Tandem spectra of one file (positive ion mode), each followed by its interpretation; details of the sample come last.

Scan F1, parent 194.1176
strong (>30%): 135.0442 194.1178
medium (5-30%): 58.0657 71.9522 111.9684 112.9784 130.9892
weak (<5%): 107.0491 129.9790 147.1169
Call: Likely formula C11H16NO2 ([M]+, ion C11H16NO2+). tR 4.2 min.
Structure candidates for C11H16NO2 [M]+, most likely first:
- (4-carboxyphenyl)methyl-trimethylazanium, C[N+](C)(C)Cc1ccc(C(=O)O)cc1 48%
- (3-carboxyphenyl)methyl-trimethylazanium, C[N+](C)(C)Cc1cccc(C(=O)O)c1 3%
- not listed 49%
Annotated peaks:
- 194.1178 = C11H16NO2+ (precursor)
- 135.0442 = C8H7O2+
- 107.0491 = C7H7O+
- 58.0657 = C3H8N+

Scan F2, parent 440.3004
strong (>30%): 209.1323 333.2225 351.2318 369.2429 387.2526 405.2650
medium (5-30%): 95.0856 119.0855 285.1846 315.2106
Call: Likely formula C24H38O6 ([M+NH4]+, ion C24H42NO6+). tR 4.0 min.
Structure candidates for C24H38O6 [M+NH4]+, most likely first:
- CC(CCC(=O)O)C1CCC2C3C(=O)C(O)C4CC(O)CCC4(C)C3CC(O)C12C 15%
- CC(CCC(=O)O)C1CCC2C3C(O)CC4CC(O)CCC4(C)C3C(=O)C(O)C12C 11%
- CC(CCC(=O)O)C1CCC2C3C(O)CC4CC(=O)C(O)CC4(C)C3CC(O)C12C 5%
- not listed 69%
Annotated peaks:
- 405.2650 = C24H37O5+
- 387.2526 = C24H35O4+
- 369.2429 = C24H33O3+
- 351.2318 = C24H31O2+
- 209.1323 = C16H17+
- 119.0855 = C9H11+
- 95.0856 = C7H11+

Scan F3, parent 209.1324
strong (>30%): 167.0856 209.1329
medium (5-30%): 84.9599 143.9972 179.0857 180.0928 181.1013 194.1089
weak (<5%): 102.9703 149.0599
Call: Best ion formula, uncertain: C16H17+. tR 4.1 min.
Annotated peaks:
- 209.1329 = C16H17+ (precursor)
- 194.1089 = C15H14+•
- 181.1013 = C14H13+
- 180.0928 = C14H12+•
- 179.0857 = C14H11+
- 167.0856 = C13H11+

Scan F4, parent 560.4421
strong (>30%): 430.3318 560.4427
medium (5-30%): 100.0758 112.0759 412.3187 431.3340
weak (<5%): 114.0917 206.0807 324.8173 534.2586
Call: Likely formula C33H57N3O4 ([M+H]+, ion C33H58N3O4+). tR 4.1 min.
Structure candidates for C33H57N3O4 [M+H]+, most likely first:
- CC(=O)NCCCCNCCCNC(=O)CC=C(C)C1CCC2C3C(O)CC4CC(O)CCC4(C)C3CCC12C (in silico) 17%
- not listed 83%
Annotated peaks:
- 560.4427 = C33H58N3O4+ (precursor)
- 430.3318 = C27H44NO3+
- 412.3187 = C22H42N3O4+
- 206.0807 = C11H12NO3+
- 114.0917 = C6H12NO+
- 112.0759 = C6H10NO+
- 100.0758 = C5H10NO+

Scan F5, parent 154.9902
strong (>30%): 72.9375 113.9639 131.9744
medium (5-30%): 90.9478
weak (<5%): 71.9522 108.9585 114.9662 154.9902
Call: Reads as inorganic or metal-containing ion. tR 3.8 min.

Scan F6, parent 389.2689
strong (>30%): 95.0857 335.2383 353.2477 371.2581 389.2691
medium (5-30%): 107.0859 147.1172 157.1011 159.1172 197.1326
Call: Likely CC(CCC(=O)O)C1CCC2C3C(O)C(O)C4CC(O)CCC4(C)C3CC(O)C12C or a close isomer (C24H40O6, [M+H-2H2O]+). tR 4.2 min.
Structure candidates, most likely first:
- 3beta,7alpha,12alpha-Trihydroxychol-5-en-24-oic Acid, CC(CCC(=O)O)C1CCC2C3C(O)C=C4CC(O)CCC4(C)C3CC(O)C12C as [M+H-H2O]+ 11%
- CC(CCC(=O)O)C1CCC2C3C(O)C(O)C4CC(O)CCC4(C)C3CC(O)C12C as [M+H-2H2O]+ 5%
- CC(CCC(=O)O)C1CCC2C3C(=O)C(O)C4CC(O)CCC4(C)C3CCC12C as [M+H-H2O]+ 4%
- not listed 80%
Annotated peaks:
- 389.2691 = C24H37O4+ (precursor)
- 371.2581 = C24H35O3+
- 353.2477 = C24H33O2+
- 335.2383 = C24H31O+
- 197.1326 = C15H17+
- 159.1172 = C12H15+
- 157.1011 = C12H13+
- 147.1172 = C11H15+
- 107.0859 = C8H11+
- 95.0857 = C7H11+

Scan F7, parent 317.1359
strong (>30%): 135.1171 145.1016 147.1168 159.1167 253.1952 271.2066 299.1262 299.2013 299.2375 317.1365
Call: Likely formula C16H22O5 ([M+Na]+, ion C16H22NaO5+). This scan alone may not settle the call. tR 4.2 min.
Annotated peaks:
- 317.1365 = C16H22NaO5+ (precursor)
- 299.1262 = C16H20NaO4+
- 159.1167 = C12H15+
- 147.1168 = C11H15+
- 145.1016 = C11H13+
- 135.1171 = C10H15+

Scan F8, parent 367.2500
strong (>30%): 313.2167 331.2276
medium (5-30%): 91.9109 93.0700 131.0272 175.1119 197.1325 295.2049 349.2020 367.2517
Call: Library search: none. Formula: undetermined. By mass alone: 93.0700 C7H9+. tR 4.1 min.

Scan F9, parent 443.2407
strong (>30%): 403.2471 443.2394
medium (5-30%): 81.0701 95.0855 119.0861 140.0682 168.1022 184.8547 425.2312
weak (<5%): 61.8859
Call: Likely formula C24H36O6 ([M+Na]+, ion C24H36NaO6+). tR 4.0 min.
Annotated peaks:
- 443.2394 = C24H36NaO6+ (precursor)
- 425.2312 = C24H34NaO5+
- 119.0861 = C9H11+
- 95.0855 = C7H11+
- 81.0701 = C6H9+

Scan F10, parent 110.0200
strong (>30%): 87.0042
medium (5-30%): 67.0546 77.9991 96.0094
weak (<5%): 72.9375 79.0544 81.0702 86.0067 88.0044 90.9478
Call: Reads as magnesium adduct ion (MgC2H4N3O+). This scan alone may not settle the call. tR 3.9 min.

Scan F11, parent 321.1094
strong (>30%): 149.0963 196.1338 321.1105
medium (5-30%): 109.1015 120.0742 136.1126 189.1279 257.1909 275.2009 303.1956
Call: Best ion formula, uncertain: C18H18NaO4+. This scan alone may not settle the call. tR 4.3 min.

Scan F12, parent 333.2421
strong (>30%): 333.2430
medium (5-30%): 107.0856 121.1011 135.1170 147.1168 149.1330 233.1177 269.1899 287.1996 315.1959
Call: Likely formula C21H32O3 ([M+H]+, ion C21H33O3+). tR 4.2 min.
Structure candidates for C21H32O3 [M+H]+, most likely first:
- Alfaxalone, CC(=O)C1CCC2C3CCC4CC(O)CCC4(C)C3C(=O)CC12C 14%
- 5beta-dihydrodeoxycorticosterone, CC12CCC(=O)CC1CCC1C2CCC2(C)C(C(=O)CO)CCC12 10%
- CC(O)C1CCC2C3C(=O)C=C4CC(O)CCC4(C)C3CCC12C 7%
- oxymetholone, CC12CC(=CO)C(=O)CC1CCC1C2CCC2(C)C1CCC2(C)O 5%
- not listed 64%
Annotated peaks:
- 333.2430 = C21H33O3+ (precursor)
- 269.1899 = C19H25O+
- 233.1177 = C14H17O3+
- 149.1330 = C11H17+
- 147.1168 = C11H15+
- 135.1170 = C10H15+
- 121.1011 = C9H13+
- 107.0856 = C8H11+

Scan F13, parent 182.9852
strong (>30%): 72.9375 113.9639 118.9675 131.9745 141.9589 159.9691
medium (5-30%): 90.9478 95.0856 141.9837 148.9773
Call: Reads as inorganic or metal-containing ion. tR 3.9 min.

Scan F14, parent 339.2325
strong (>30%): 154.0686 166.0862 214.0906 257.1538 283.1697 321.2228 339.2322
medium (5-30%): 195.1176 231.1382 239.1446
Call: Best ion formula, uncertain: C23H31O2+. This scan alone may not settle the call. tR 4.2 min.
Annotated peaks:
- 339.2322 = C23H31O2+ (precursor)
- 321.2228 = C23H29O+
- 283.1697 = C19H23O2+
- 257.1538 = C17H21O2+
- 231.1382 = C15H19O2+
- 195.1176 = C15H15+

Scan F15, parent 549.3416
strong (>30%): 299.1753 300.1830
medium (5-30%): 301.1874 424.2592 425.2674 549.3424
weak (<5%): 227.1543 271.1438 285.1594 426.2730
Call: Best ion formula, uncertain: C32H45N4O4+. This scan alone may not settle the call. tR 4.3 min.
Annotated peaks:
- 549.3424 = C32H45N4O4+ (precursor)
- 424.2592 = C25H34N3O3+
- 300.1830 = C18H24N2O2+•
- 299.1753 = C18H23N2O2+

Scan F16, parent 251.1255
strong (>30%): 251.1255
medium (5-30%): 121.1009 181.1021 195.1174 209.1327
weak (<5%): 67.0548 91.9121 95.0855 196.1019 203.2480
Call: Best ion formula, uncertain: C12H20NaO4+. This scan alone may not settle the call. tR 4.1 min.

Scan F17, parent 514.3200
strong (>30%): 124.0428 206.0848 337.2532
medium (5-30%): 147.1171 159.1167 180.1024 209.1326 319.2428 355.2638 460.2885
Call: Tentatively CC(CCC(=O)NCCS(C)(=O)=O)C1CCC2C3C(O)CC4CC(O)CCC4(C)C3CC(O)C12C or a related isomer (C27H47NO6S, [M+H]+). Likely class: Steroids and steroid derivatives. tR 4.1 min.
Structure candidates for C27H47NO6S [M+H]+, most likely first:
- CC(CCC(=O)NCCS(C)(=O)=O)C1CCC2C3C(O)CC4CC(O)CCC4(C)C3CC(O)C12C 25%
- CC(CCC(=O)NCCS(C)(=O)=O)C1CCC2C3C(O)C(O)C4CC(O)CCC4(C)C3CCC12C (in silico) 6%
- not listed 69%
Annotated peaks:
- 460.2885 = C27H42NO3S+
- 355.2638 = C24H35O2+
- 337.2532 = C24H33O+
- 319.2428 = C24H31+
- 209.1326 = C16H17+
- 206.0848 = C8H16NO3S+
- 180.1024 = C10H14NO2+
- 159.1167 = C12H15+
- 147.1171 = C11H15+
- 124.0428 = C3H10NO2S+

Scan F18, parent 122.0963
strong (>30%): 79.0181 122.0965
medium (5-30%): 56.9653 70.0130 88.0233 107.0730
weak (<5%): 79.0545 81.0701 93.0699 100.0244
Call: Likely formula C8H11N ([M+H]+, ion C8H12N+). tR 4.1 min.

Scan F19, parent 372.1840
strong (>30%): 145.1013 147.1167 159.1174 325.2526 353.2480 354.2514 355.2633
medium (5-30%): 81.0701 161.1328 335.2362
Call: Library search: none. Formula: undetermined. By mass alone: 161.1328 C12H17+, 159.1174 C12H15+, 147.1167 C11H15+, 145.1013 C11H13+, 81.0701 C6H9+. tR 4.1 min.

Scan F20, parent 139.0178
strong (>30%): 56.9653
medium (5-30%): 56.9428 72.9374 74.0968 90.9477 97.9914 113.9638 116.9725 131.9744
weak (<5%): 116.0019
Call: Reads as inorganic or metal-containing ion. tR 3.9 min.

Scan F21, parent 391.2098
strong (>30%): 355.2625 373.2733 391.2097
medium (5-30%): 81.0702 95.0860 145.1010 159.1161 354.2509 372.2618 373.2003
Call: Likely formula C20H32O6 ([M+Na]+, ion C20H32NaO6+). tR 4.0 min.
Annotated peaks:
- 391.2097 = C20H32NaO6+ (precursor)
- 373.2003 = C20H30NaO5+
- 159.1161 = C12H15+
- 145.1010 = C11H13+
- 95.0860 = C7H11+
- 81.0702 = C6H9+

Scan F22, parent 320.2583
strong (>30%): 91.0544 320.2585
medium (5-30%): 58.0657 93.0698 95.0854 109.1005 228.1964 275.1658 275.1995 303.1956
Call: Likely formula C20H34NO2 ([M]+, ion C20H34NO2+). tR 4.1 min.
Structure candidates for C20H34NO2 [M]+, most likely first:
- C[N+](C)(CCCCCCCCCCC(=O)O)Cc1ccccc1 (in silico) 17%
- not listed 83%
Annotated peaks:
- 320.2585 = C20H34NO2+ (precursor)
- 228.1964 = C13H26NO2+
- 109.1005 = C8H13+
- 95.0854 = C7H11+
- 93.0698 = C7H9+
- 91.0544 = C7H7+
- 58.0657 = C3H8N+

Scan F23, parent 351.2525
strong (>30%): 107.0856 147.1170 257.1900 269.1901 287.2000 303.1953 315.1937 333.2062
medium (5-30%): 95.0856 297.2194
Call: Best ion formula, uncertain: C21H35O4+. tR 4.0 min.
Structure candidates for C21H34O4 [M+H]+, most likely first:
- 3alpha,20alpha,21-Trihydroxy-5beta-pregnane-11-one, CC12CC(=O)C3C(CCC4CC(O)CCC43C)C1CCC2C(O)CO 13%
- Pregnanetriolone, CC(O)C1(O)CCC2C3CCC4CC(O)CCC4(C)C3C(=O)CC21C 6%
- not listed 81%
Annotated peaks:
- 303.1953 = C19H27O3+
- 287.2000 = C19H27O2+
- 269.1901 = C19H25O+
- 257.1900 = C18H25O+
- 147.1170 = C11H15+
- 107.0856 = C8H11+
- 95.0856 = C7H11+

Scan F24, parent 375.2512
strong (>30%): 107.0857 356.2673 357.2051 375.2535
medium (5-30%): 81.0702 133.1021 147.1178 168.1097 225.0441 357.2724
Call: Best ion formula, uncertain: C23H35O4+. This scan alone may not settle the call. tR 4.1 min.

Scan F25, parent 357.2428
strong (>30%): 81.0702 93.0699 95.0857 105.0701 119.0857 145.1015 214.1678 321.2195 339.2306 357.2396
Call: The ion is C23H33O3+. This scan alone may not settle the call. tR 4.3 min.
Structure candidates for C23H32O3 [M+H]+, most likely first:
- C#CC1(OC(C)=O)CCC2C3CC=C4CC(O)CCC4(C)C3CCC21C 6%
- CC12CCC(O)CC1=CCC1C2CCC2(C)C1C1CC1C21CCC(=O)O1 5%
- 16-Dehydropregnenolone acetate, CC(=O)OC1CCC2(C)C(=CCC3C2CCC2(C)C(C(C)=O)=CCC32)C1 3%
- CC12CCC(O)CC1=CCC1C2CCC2(C)C1CCC2(O)c1ccoc1 3%
- not listed 83%
Annotated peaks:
- 357.2396 = C23H33O3+ (precursor)
- 145.1015 = C11H13+
- 119.0857 = C9H11+
- 105.0701 = C8H9+
- 95.0857 = C7H11+
- 93.0699 = C7H9+
- 81.0702 = C6H9+

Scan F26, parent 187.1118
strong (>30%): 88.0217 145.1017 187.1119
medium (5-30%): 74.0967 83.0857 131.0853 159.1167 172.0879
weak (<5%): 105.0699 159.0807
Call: Best ion formula, uncertain: C13H15O+. tR 4.0 min.
Annotated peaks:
- 187.1119 = C13H15O+ (precursor)
- 172.0879 = C12H12O+•
- 159.1167 = C12H15+
- 159.0807 = C11H11O+
- 145.1017 = C11H13+
- 131.0853 = C10H11+
- 105.0699 = C8H9+
- 83.0857 = C6H11+

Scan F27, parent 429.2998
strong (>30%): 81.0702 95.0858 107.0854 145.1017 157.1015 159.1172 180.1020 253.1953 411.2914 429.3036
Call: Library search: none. Formula: undetermined. By mass alone: 159.1172 C12H15+, 157.1015 C12H13+, 145.1017 C11H13+, 107.0854 C8H11+, 95.0858 C7H11+, 81.0702 C6H9+. tR 4.0 min.

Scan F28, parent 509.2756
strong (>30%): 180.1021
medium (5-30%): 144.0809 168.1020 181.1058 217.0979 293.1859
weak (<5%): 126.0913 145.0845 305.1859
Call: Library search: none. Ranked ion formulas (unconfirmed): C28H37N4O5+ (score 0.26, explains 100%). By mass alone: 144.0809 C10H10N+. tR 3.9 min.

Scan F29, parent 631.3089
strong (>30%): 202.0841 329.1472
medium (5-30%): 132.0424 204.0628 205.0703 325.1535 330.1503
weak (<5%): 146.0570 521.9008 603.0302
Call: Best ion formula, uncertain: C33H44N4NaO7+. tR 4.2 min.
Structure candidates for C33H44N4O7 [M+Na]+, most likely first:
- CCC1=C(C)C(Cc2[nH]c(Cc3[nH]c(CC4NC(=O)C(C)=C4CCO)c(C)c3CCC(=O)O)c(CCC(=O)O)c2C)NC1=O 25%
- not listed 75%
Annotated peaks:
- 325.1535 = C17H22N2NaO3+
- 204.0628 = C9H11NNaO3+
- 202.0841 = C10H13NNaO2+
- 132.0424 = C6H7NNaO+

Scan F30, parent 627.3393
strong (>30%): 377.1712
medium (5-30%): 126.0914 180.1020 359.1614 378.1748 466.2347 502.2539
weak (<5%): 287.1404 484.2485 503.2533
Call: Best ion formula, uncertain: C33H47N4O8+. tR 4.3 min.
Annotated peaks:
- 502.2539 = C26H36N3O7+
- 484.2485 = C31H34NO4+
- 466.2347 = C26H32N3O5+
- 377.1712 = C19H25N2O6+
- 359.1614 = C19H23N2O5+
- 180.1020 = C10H14NO2+
- 126.0914 = C7H12NO+

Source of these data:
Sample origin: Rattus norvegicus
Acquired on: Q Exactive
Preparation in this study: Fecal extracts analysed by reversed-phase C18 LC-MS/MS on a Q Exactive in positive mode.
Material: feces
Treatment: prebiotic diet
Setting: normal light-dark cycle
Study: ONR Primary - Rat - fecal
